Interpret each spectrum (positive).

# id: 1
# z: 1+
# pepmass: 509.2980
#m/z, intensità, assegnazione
67.053, 16, C5H7+
74.059, 8, C3H8NO+
86.059, 2, 
86.096, 75, C5H12N+
95.049, 100, C6H7O+
96.053, 2, 
118.086, 3, 
120.080, 3, 
123.043, 1, 
125.106, 1, 
136.074, 1, 
142.122, 5, C8H16NO+
152.106, 4, C9H14NO+
166.123, 67, C10H16NO+
169.134, 1, 
187.144, 8, C9H19N2O2+
194.117, 23, C11H16NO2+
203.102, 3, 
215.140, 3, 
241.135, 2, 
313.120, 1, 
394.070, 1, 
Result: Best ion formula, uncertain: C25H41N4O7+. Estimated probability 0.76. It comes off at 4.7 min.

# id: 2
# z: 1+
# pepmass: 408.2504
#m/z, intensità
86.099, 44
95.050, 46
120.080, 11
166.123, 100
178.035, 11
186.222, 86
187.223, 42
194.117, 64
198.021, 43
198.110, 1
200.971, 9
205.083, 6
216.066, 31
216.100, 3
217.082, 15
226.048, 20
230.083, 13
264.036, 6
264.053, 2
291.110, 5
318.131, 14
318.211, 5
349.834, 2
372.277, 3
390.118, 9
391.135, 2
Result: Low-mass fragments fit 166.123 C10H16NO+, 120.080 C8H10N+, 95.050 C6H7O+. Formula: undetermined. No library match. It comes off at 4.8 min.

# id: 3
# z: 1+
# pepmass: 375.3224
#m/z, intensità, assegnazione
46.028, 22, CH4NO+
60.033, 28, 
60.044, 37, C2H6NO+
69.069, 13, C5H9+
70.029, 81, C3H4NO+
70.072, 6, 
83.026, 5, 
87.054, 26, C3H7N2O+
87.098, 17, 
88.038, 100, C3H6NO2+
95.084, 24, C7H11+
99.054, 27, C4H7N2O+
107.084, 15, C8H11+
123.114, 9, 
132.101, 9, C6H14NO2+
159.115, 9, C12H15+
212.106, 14, 
221.978, 5, 
237.223, 15, 
238.183, 25, 
245.080, 4, 
246.132, 18, 
247.169, 14, 
248.236, 6, C17H30N+
257.041, 7, 
270.113, 8, 
280.264, 25, C18H34NO+ (loss of C2H9NO3)
304.262, 26, C20H34NO+ (loss of H9NO3)
322.274, 34, C20H36NO2+ (loss of 2 H2O + NH3)
322.973, 4, 
339.193, 6, 
339.301, 8, C20H39N2O2+ (loss of 2 H2O)
339.831, 7, 
340.287, 18, 
357.312, 38, C20H41N2O3+ (loss of H2O)
375.320, 45, precursor
Result: C20H43N2O4+; most likely C20H42N2O4 as [M+H]+. No structure assigned. A better scan would help confirm this. Estimated probability 0.89. It comes off at 4.9 min.

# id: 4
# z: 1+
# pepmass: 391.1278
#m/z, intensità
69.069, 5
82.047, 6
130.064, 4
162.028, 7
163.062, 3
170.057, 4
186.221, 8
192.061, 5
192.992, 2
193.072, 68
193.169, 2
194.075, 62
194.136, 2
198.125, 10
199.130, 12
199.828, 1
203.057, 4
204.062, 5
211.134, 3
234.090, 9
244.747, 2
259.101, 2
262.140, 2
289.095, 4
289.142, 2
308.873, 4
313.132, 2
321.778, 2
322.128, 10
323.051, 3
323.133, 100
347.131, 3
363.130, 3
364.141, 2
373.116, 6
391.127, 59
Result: Best ion formula, uncertain: C20H20N2NaO5+. This ion alone may not settle the call. It comes off at 4.9 min.

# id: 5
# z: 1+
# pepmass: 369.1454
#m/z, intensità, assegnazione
43.054, 40, C3H7+
57.069, 21, C4H9+
70.066, 17, C4H8N+
95.084, 50, 
95.095, 10, 
100.040, 29, C4H6NO2+
106.063, 33, 
110.059, 35, C6H8NO+
117.069, 34, C9H9+
118.040, 48, C8H6O+•
127.054, 25, C10H7+
130.066, 29, C9H8N+
135.043, 43, C8H7O2+
138.149, 16, 
138.172, 2, 
140.069, 32, C7H10NO2+
142.064, 35, C10H8N+
143.075, 6, 
147.029, 33, C5H7O5+
153.074, 31, C5H13O5+
158.097, 51, 
160.074, 8, C10H10NO+
163.032, 36, 
168.066, 42, C11H8N2+•
170.060, 100, C11H8NO+
183.066, 54, C12H9NO+•
201.770, 12, 
207.072, 6, 
212.165, 25, 
225.114, 45, C15H15NO+•
240.098, 53, C12H16O5+•
261.136, 31, C18H17N2+
288.044, 6, 
303.148, 20, 
323.150, 20, 
Result: C20H21N2O5+; most likely C20H20N2O5 as [M+H]+. No structure assigned. A better scan would help confirm this. Estimated probability 0.89. It comes off at 4.9 min.

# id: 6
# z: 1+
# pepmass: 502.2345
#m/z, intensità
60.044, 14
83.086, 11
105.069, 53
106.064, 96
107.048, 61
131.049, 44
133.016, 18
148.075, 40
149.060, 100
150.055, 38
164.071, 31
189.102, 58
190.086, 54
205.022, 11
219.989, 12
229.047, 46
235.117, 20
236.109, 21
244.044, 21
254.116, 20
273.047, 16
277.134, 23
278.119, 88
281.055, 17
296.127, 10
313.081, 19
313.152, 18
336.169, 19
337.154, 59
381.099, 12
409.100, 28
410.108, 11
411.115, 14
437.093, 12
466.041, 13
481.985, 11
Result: Low-mass fragments fit 106.064 C7H8N+, 83.086 C6H11+, 60.044 C2H6NO+. Formula: undetermined. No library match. It comes off at 5.0 min.

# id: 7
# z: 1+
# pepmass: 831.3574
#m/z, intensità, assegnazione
427.173, 100, 
427.676, 3, 
428.176, 5, 
629.266, 16, C35H42NaO9+
629.768, 6, 
831.356, 87, precursor
Result: Best ion formula, uncertain: C44H56NaO14+. This ion alone may not settle the call. Estimated probability 0.68. It comes off at 5.0 min.

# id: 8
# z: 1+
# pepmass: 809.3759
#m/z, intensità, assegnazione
53.038, 2, 
89.059, 1, 
95.085, 2, 
109.063, 2, 
111.079, 4, C7H11O+
123.079, 2, 
125.023, 2, 
127.073, 2, 
139.040, 8, 
139.073, 2, 
155.068, 1, 
163.074, 2, 
181.085, 2, 
191.070, 2, 
198.065, 2, 
215.105, 2, 
216.112, 1, 
217.086, 6, C13H13O3+
219.101, 3, 
231.102, 27, C14H15O3+
232.106, 2, 
257.119, 2, 
259.096, 43, C15H15O4+
261.112, 4, C15H17O4+
271.133, 2, 
277.105, 2, 
281.115, 1, 
289.145, 2, 
299.128, 15, C18H19O4+
300.128, 2, 
317.137, 7, C18H21O5+
341.177, 2, 
401.104, 2, 
405.141, 6, 
405.190, 100, C22H29O7+
406.200, 2, 
Result: Best ion formula, uncertain: C44H57O14+. Estimated probability 0.69. It comes off at 5.0 min.

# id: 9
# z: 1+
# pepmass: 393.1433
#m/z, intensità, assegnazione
107.008, 3, 
107.051, 3, 
112.076, 6, C6H10NO+
186.220, 1, 
261.108, 3, 
274.813, 1, 
275.139, 2, 
276.088, 1, 
277.094, 1, 
281.125, 11, C15H18N2NaO2+
291.111, 100, 
291.692, 1, 
309.122, 35, 
309.979, 1, 
Result: Best ion formula, uncertain: C20H22N2NaO5+. Class: Isoindoles and derivatives. A better scan would help confirm this. Estimated probability 0.69. It comes off at 5.2 min.
Ranked candidates for C20H22N2O5 [M+Na]+: 0.29 Speradine D, CC(=O)CC(=O)N1C(=O)C2C(Cc3cccc4c3C2(O)C(=O)N4C)C1(C)C | 0.71 not listed

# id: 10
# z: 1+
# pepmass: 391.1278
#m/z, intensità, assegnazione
60.044, 15, C2H6NO+
60.985, 5, 
85.102, 3, C6H13+
86.048, 7, 
87.054, 10, C3H7N2O+
88.038, 28, C3H6NO2+
89.042, 13, 
111.116, 9, C8H15+
124.048, 4, 
155.143, 5, 
162.015, 10, C6H5NNaO3+
164.031, 8, C6H7NNaO3+
170.061, 6, 
186.221, 20, 
192.042, 14, 
193.050, 14, C10H9O4+
202.045, 10, C9H9NNaO3+
202.104, 5, 
203.056, 72, C12H8N2Na+
204.064, 53, C11H10NO3+
205.064, 6, C15H9O+
252.263, 3, 
255.260, 4, 
259.246, 3, 
276.272, 3, 
294.278, 4, 
295.280, 9, 
296.284, 9, 
321.109, 7, 
323.167, 3, 
337.293, 3, 
337.991, 3, 
345.145, 4, 
373.114, 37, C20H18N2NaO4+ (loss of H2O)
373.333, 3, 
391.127, 100, precursor
Result: C20H20N2NaO5+; most likely C20H20N2O5 as [M+Na]+. No structure assigned. This ion alone may not settle the call. Estimated probability 0.84. It comes off at 5.3 min.

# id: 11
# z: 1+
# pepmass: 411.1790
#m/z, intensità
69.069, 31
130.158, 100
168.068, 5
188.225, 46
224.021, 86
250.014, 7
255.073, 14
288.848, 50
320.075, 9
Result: The ion is C22H28NaO6+. This ion alone may not settle the call. Much of the strong signal is not assigned to this ion. It comes off at 5.7 min.

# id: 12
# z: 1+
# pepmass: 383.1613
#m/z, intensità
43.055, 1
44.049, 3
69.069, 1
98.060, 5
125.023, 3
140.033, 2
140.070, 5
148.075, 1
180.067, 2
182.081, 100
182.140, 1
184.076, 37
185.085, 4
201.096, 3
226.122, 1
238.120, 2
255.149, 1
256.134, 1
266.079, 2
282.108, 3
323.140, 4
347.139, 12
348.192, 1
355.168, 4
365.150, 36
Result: Losses from the precursor: 2 H2O to 347.139. Formula candidates: C21H23N2O5+, score 0.87. The first would be C21H22N2O5 as [M+H]+. If C21H23N2O5+: peaks explained: 365.150 C21H21N2O4+, 347.139 C21H19N2O3+, 323.140 C19H19N2O3+, 184.076 C12H10NO+, 182.081 C9H12NO3+, 140.070 C7H10NO2+, 98.060 C5H8NO+. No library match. It comes off at 5.8 min.

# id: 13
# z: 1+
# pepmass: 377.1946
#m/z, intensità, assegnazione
59.049, 9, C3H7O+
83.011, 13, 
83.061, 1, 
95.050, 5, C6H7O+
125.097, 8, C8H13O+
132.088, 13, 
132.112, 1, 
139.037, 5, 
154.062, 16, C8H10O3+•
154.087, 2, 
154.129, 1, 
195.065, 5, C10H11O4+
203.898, 1, 
218.873, 2, 
237.124, 1, 
247.132, 9, C15H19O3+
272.884, 1, 
275.131, 15, 
332.162, 8, C19H24O5+•
359.014, 10, 
377.193, 100, precursor
Result: Best ion formula, uncertain: C21H29O6+. A better scan would help confirm this. Estimated probability 0.77. It comes off at 5.8 min.

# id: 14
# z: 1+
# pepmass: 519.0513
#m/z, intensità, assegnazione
186.220, 3, 
207.065, 4, C11H11O4+
213.035, 2, 
234.986, 5, 
236.024, 6, 
244.055, 7, 
253.003, 1, C11H6N2NaO2S+
270.042, 2, C11H12NO5S+
289.039, 8, 
297.050, 2, 
352.068, 10, 
353.079, 3, 
363.007, 7, 
363.391, 3, 
379.037, 9, 
381.065, 3, C17H17O8S+
382.091, 3, C18H17NNaO7+
383.085, 3, 
425.088, 2, C20H20NNaO6S+•
441.330, 1, 
441.806, 5, 
446.027, 2, 
455.108, 2, C20H20N2NaO9+ (loss of S2)
488.337, 6, 
501.162, 3, 
519.050, 100, precursor
Result: Best ion formula, uncertain: C20H20N2NaO9S2+. This ion alone may not settle the call. Estimated probability 0.84. It comes off at 6.0 min.

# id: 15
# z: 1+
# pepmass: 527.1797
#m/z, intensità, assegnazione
72.082, 7, 
119.048, 4, 
120.080, 11, C8H10N+
136.074, 7, C8H10NO+
170.096, 13, C12H12N+
171.149, 5, C9H19N2O+
204.064, 11, 
219.149, 5, C13H19N2O+
236.146, 12, 
239.124, 8, 
273.104, 2, 
275.113, 7, 
301.765, 7, 
316.850, 4, 
328.093, 14, C19H15NNaO3+
351.172, 3, 
362.158, 2, 
368.117, 7, 
369.086, 11, 
369.124, 8, 
424.119, 4, 
425.148, 2, 
430.127, 12, 
448.138, 11, 
463.506, 4, 
491.156, 11, 
509.166, 100, C28H26N2NaO6+ (loss of H2O)
509.295, 4, 
509.432, 1, 
510.169, 22, 
527.174, 9, precursor
Result: Best ion formula, uncertain: C28H28N2NaO7+. This ion alone may not settle the call. Estimated probability 0.67. It comes off at 6.0 min.

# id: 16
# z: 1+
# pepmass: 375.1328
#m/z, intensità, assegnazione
94.073, 11, 
96.046, 8, 
114.981, 31, 
131.940, 4, 
255.906, 14, 
275.078, 87, C15H12N2NaO2+
291.113, 100, C18H15N2O2+ (loss of C2H5NaO2)
293.825, 20, 
294.308, 4, 
329.818, 15, 
Result: C20H20N2NaO4+; most likely C20H20N2O4 as [M+Na]+. No structure assigned. This ion alone may not settle the call. Estimated probability 0.77. It comes off at 6.1 min.

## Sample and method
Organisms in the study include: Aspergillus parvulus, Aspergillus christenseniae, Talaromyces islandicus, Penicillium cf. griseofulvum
Instrument: 6545 Q-TOF LC/MS
Project: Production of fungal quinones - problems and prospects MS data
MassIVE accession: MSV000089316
